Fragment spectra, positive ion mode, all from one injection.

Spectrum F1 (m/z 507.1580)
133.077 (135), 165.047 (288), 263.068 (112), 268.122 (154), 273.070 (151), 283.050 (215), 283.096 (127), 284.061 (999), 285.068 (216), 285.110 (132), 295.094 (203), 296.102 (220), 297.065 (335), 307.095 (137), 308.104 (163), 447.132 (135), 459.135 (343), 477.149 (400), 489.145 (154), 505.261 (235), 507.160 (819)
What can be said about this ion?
Mass differences fit CH2O to 477.149. Low-mass fragments fit 133.077 C8H9N2+. Tentative formulas, best first: C19H22F2N10O3P+ (95% of fragment height); C20H22ClF2N10O2+ (95% of fragment height). Eluted at 4.1 min.

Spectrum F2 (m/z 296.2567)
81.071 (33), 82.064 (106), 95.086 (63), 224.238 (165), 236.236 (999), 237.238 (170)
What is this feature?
Mass differences fit C2H4O2 to 236.236. Low-mass fragments fit 95.086 C7H11+. Eluted at 6.3 min.

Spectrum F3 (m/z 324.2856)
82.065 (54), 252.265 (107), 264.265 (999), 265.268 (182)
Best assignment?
Mass differences fit C2H4O2 to 264.265. Low-mass fragments fit 82.065 C5H8N+. Eluted at 7.0 min.

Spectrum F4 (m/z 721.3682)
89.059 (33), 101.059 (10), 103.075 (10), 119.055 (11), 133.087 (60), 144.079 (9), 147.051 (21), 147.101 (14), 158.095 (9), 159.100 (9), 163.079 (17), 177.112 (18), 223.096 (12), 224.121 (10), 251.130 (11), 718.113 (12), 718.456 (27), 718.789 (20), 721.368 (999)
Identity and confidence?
Low-mass fragments fit 103.075 C5H11O2+, 101.059 C5H9O2+, 89.059 C4H9O2+. Commonly read as 89.059 (polyethylene glycol unit), though other structures fit. Eluted at 7.7 min.

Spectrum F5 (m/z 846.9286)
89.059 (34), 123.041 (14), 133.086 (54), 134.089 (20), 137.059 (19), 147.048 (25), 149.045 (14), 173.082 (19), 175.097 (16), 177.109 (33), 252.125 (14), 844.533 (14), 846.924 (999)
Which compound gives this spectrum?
Low-mass fragments fit 173.082 C9H9N4+, 149.045 C5H9O5+, 133.086 C6H13O3+. Commonly read as 133.086 (polyethylene glycol unit), though other structures fit. Eluted at 8.2 min.

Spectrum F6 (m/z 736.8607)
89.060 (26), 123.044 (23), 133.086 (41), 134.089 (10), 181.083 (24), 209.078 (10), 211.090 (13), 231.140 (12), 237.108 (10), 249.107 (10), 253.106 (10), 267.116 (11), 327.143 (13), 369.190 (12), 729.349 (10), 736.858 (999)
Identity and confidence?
Low-mass fragments fit 133.086 C6H13O3+, 123.044 C7H7O2+, 89.060 C4H9O2+. Commonly read as 133.086 (polyethylene glycol unit), 89.060 (polyethylene glycol unit), though other structures fit. Eluted at 8.3 min.

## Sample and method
Organism or sample type: Diceros bicornis
MS platform: maXis
Preparation in this study: Serum extracted with methanol; C18 reversed-phase UHPLC on Bruker maXis Q-TOF, positive mode LC-MS/MS.
Run details: extract: methanol; material: serum; treatment: digested
Data set: SD Zoo - Rhino serum - 2020
MassIVE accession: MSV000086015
